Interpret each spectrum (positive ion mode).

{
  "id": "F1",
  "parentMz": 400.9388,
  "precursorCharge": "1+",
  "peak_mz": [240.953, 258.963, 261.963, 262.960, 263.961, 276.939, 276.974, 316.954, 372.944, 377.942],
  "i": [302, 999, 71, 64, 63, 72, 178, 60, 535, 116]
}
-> Likely inorganic or metal-containing ion. RT 1.5 min.

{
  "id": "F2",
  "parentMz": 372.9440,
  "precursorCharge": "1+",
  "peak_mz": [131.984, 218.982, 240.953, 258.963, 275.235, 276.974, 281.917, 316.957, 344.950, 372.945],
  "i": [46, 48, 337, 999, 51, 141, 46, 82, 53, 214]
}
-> Likely inorganic or metal-containing ion. RT 1.5 min.

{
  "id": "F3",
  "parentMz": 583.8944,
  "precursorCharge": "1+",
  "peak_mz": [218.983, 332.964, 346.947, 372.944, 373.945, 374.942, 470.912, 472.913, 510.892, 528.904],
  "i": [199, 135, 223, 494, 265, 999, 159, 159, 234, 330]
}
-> Likely inorganic or metal-containing ion. RT 1.5 min.

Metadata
Sample origin: Sorghum bicolor
Instrument: Orbitrap Fusion
Study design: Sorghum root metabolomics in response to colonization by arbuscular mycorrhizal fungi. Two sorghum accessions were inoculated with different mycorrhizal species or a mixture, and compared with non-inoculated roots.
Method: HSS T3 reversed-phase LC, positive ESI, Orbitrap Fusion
Strain: accession PI56
Material: root
Title: Sorghum Root Metabolomics
MassIVE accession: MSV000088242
